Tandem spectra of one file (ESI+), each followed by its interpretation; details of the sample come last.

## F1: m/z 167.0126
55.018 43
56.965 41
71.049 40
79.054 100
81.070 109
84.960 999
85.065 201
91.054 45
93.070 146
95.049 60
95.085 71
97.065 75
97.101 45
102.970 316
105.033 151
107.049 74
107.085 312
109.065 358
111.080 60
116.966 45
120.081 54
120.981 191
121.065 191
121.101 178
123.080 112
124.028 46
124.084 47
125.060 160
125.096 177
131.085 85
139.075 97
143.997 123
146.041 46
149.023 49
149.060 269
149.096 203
Reads as inorganic or metal-containing ion. This scan alone may not settle the call. Elutes at 1.0 min.

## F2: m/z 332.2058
70.065 31
72.081 39
84.044 12
86.096 80
99.044 12
102.055 36
105.033 74 C7H5O+
107.085 12
112.075 10
113.060 21
116.070 13
125.096 35
137.059 26
143.107 25
149.060 999 C9H9O2+
150.063 75
167.069 26
173.092 19
201.087 11
205.081 27
207.044 29
217.029 11
230.139 11
235.039 12
263.070 65
265.065 25
273.054 23
275.110 37
308.899 11
Ion C16H30NO6+, likely [M+NH4]+ of C16H26O6; structure open. This scan alone may not settle the call. Elutes at 0.9 min.

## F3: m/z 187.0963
57.034 93 C3H5O+
67.054 371 C5H7+
71.049 76 C4H7O+
79.054 77 C6H7+
81.070 355 C6H9+
83.085 65 C6H11+
85.028 79 C4H5O2+
85.065 201 C5H9O+
88.021 146
95.049 76 C6H7O+ (loss of C3H8O3)
95.085 246 C7H11+ (loss of C2H4O4)
97.065 67 C6H9O+ (loss of C3H6O3)
99.044 103 C5H7O2+ (loss of C4H8O2)
99.080 156 C6H11O+ (loss of C3H4O3)
105.070 87 C8H9+ (loss of CH6O4)
107.085 79 C8H11+ (loss of CH4O4)
109.065 191 C7H9O+ (loss of C2H6O3)
113.023 81 C5H5O3+ (loss of C4H10O)
113.060 150 C6H9O2+ (loss of C3H6O2)
118.065 113
123.080 646 C8H11O+ (loss of CH2O2 + H2O)
123.116 99
125.060 77 C7H9O2+ (loss of C2H6O2)
126.091 94
127.039 94 C6H7O3+ (loss of C3H8O)
127.075 180 C7H11O2+ (loss of C2H4O2)
141.091 395 C8H13O2+ (loss of CH2O2)
144.081 161
146.060 999
151.075 421 C9H11O2+ (loss of 2 H2O)
164.984 103
169.086 280 C9H13O3+ (loss of H2O)
170.060 71
170.117 131
171.065 96 C8H11O4+ (loss of CH4)
187.097 247 precursor
Ion C9H15O4+, likely [M+H]+ of C9H14O4; structure open. Elutes at 1.0 min.

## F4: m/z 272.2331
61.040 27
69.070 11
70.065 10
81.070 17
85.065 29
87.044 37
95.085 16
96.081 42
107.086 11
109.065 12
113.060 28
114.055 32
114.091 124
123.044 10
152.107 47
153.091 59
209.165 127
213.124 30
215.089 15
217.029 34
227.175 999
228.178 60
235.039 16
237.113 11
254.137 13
Mass differences fit C2H7N to 227.175. Small ions: 114.091 C6H12NO+. Tentative formulas, best first: C14H30N3O2+ 0.23. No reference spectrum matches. Elutes at 0.9 min.

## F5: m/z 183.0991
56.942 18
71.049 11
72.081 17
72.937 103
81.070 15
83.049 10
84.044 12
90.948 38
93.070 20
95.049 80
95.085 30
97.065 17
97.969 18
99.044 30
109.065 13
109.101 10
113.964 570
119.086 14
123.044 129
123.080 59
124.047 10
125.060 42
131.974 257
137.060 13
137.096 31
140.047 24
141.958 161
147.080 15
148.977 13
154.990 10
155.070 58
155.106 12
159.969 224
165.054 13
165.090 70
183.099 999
Ion formula probably C6H11N6O+. This scan alone may not settle the call. Some main peaks are unassigned, so the spectrum may be mixed. Elutes at 0.9 min.

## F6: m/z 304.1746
69.033 30
70.065 28
72.081 11
85.039 12
86.096 15
88.039 11
89.023 13
95.049 14
99.044 13
113.060 999 C6H9O2+ from *CCOC(=O)C(=C)C
114.063 35
114.091 15
116.071 37
118.086 17
123.044 20
128.071 14
137.060 28
143.106 12
145.098 12
149.012 14
151.039 41 C8H7O3+
152.042 28
173.093 14
187.097 17
200.165 13
203.023 22
207.045 16
221.034 16
248.073 12
253.882 14
259.049 43
259.167 12
277.059 49
286.131 33
287.127 64
304.178 21 precursor
Likely C=C(C)C(=O)OCCOCCOCCOC(=O)C(=C)C (C14H22O6, [M+NH4]+). Elutes at 1.0 min.
Possible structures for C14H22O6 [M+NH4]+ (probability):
- C=C(C)C(=O)OCCOCCOCCOC(=O)C(=C)C 0.71
- other 0.29

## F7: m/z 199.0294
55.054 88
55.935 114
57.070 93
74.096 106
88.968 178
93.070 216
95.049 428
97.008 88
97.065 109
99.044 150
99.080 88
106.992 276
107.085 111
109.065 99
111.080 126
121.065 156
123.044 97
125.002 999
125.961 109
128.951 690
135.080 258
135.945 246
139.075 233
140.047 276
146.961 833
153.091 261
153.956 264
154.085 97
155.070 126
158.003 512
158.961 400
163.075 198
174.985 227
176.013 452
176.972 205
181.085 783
Small ions: 123.044 C7H7O2+, 121.065 C8H9O+. No confident formula. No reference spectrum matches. Elutes at 1.0 min.

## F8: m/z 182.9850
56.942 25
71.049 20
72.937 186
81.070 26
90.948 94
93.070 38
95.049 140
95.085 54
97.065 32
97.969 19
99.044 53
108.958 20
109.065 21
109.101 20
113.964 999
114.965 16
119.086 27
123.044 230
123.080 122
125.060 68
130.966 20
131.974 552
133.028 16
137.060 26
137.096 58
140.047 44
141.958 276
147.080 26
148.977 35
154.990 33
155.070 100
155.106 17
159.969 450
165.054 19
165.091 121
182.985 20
Likely iron adduct ion: FeC5H7N2O2+. This scan alone may not settle the call. Elutes at 1.0 min.

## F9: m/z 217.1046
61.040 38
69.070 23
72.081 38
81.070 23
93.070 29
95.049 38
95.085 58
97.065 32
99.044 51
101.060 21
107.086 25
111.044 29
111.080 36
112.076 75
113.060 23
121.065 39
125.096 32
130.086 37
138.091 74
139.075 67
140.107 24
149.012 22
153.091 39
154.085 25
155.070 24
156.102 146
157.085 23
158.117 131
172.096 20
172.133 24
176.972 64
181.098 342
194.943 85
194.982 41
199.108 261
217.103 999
Small ions: 172.096 C8H14NO3+, 140.107 C8H14NO+, 138.091 C8H12NO+, 112.076 C6H10NO+, 107.086 C8H11+, 93.070 C7H9+, 81.070 C6H9+, 72.081 C4H10N+. No confident formula. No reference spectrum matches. Elutes at 0.9 min.

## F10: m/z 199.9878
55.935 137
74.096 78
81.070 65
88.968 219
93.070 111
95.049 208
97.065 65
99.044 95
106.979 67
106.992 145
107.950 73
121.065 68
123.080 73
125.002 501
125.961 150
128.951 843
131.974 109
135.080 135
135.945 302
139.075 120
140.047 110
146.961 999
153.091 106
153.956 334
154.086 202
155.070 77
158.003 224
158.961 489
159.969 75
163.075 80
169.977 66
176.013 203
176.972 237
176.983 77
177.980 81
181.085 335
Likely iron adduct ion: FeC5H8N2O3+. Elutes at 1.0 min.

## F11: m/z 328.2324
59.049 21
61.040 22
70.065 50
71.049 21
73.028 21
85.065 22
86.096 21
87.044 64 C4H7O2+
89.060 968 C4H9O2+
93.070 24
95.085 29
98.984 30
103.039 214 C4H7O3+
103.075 27
107.070 28
109.064 23
115.056 64
123.080 25
133.086 711 C6H13O3+
134.089 23
147.080 22
151.074 23
159.082 134
177.112 238 C8H17O4+
195.122 55 C8H19O5+
226.893 64
239.148 85 C10H23O6+ (loss of C4H11NO)
241.016 22
246.136 28
247.135 120
264.872 111
265.127 52
282.883 66
283.175 999 C12H27O7+ (loss of C2H7N)
284.178 64
310.166 33
[M+NH4]+ of C14H30O7; best candidate, uncertain: CCOCCOCCOCCOCCOCCOCCO. Elutes at 1.0 min.
Possible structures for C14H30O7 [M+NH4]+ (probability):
- CCOCCOCCOCCOCCOCCOCCO 0.59
- other 0.41

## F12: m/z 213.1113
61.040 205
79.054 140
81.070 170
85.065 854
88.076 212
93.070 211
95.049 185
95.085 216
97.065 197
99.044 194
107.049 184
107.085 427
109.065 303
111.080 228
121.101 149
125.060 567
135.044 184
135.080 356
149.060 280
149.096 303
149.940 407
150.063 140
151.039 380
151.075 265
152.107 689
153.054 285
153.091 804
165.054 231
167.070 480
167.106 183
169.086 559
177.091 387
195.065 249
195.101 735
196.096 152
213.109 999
Mass differences fit H2O to 195.101, 2 H2O to 177.091, C2H6O to 167.070, C2H4O2 to 153.091. Small ions: 153.054 C8H9O3+, 152.107 C9H14NO+, 149.096 C10H13O+, 135.080 C9H11O+, 125.060 C7H9O2+, 121.101 C9H13+, 111.080 C7H11O+, 109.065 C7H9O+, 107.085 C8H11+, 107.049 C7H7O+, 99.044 C5H7O2+, 97.065 C6H9O+, 95.085 C7H11+, 95.049 C6H7O+, 93.070 C7H9+, 88.076 C4H10NO+, 85.065 C5H9O+, 81.070 C6H9+, 79.054 C6H7+. No confident formula. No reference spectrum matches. Elutes at 0.9 min.

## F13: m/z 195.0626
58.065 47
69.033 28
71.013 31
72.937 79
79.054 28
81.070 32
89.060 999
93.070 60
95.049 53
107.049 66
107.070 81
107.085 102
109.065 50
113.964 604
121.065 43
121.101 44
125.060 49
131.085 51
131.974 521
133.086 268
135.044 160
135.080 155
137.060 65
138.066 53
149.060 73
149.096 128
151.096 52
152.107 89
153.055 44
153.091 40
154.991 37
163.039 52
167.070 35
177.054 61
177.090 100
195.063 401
Ion formula probably C8H12NaO4+. This scan alone may not settle the call. Elutes at 1.0 min.

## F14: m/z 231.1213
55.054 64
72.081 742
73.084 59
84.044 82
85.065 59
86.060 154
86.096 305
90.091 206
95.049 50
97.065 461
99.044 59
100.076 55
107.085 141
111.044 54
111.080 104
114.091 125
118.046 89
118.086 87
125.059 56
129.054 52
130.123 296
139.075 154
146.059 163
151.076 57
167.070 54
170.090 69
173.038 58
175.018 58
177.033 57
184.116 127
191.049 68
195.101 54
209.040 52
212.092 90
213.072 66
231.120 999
Small ions: 129.054 C6H9O3+, 125.059 C7H9O2+, 114.091 C6H12NO+, 111.080 C7H11O+, 111.044 C6H7O2+, 107.085 C8H11+, 100.076 C5H10NO+, 99.044 C5H7O2+, 97.065 C6H9O+, 95.049 C6H7O+, 90.091 C4H12NO+, 86.096 C5H12N+, 86.060 C4H8NO+, 85.065 C5H9O+, 84.044 C4H6NO+, 72.081 C4H10N+, 55.054 C4H7+. Commonly read as 86.096 (leucine or isoleucine immonium), though other structures fit. No confident formula. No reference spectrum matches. Elutes at 0.9 min.

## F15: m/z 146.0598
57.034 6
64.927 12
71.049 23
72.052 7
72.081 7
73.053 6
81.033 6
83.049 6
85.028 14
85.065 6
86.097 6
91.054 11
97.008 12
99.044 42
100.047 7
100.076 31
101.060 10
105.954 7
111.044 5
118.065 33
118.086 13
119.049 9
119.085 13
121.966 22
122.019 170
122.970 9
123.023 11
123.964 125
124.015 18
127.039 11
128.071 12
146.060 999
Ion formula probably C9H8NO+. This scan alone may not settle the call. Elutes at 0.9 min.

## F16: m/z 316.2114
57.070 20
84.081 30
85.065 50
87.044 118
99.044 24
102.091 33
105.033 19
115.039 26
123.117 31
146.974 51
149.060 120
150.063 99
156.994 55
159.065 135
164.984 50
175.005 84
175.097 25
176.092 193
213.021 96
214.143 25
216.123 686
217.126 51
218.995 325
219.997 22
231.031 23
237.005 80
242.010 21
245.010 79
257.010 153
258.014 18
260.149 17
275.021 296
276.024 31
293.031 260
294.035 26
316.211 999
Ion C16H30NO5+, likely [M+H]+ of C16H29NO5; structure open. Elutes at 0.9 min.

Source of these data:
Instrument: Q Exactive
Preparation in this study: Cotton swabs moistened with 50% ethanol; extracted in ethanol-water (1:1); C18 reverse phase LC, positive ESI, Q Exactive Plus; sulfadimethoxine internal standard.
Method: C18 positive ESI Q Exactive Plus
Run type: pooled QC
Project: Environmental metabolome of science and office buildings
Tags: built environment
Accession: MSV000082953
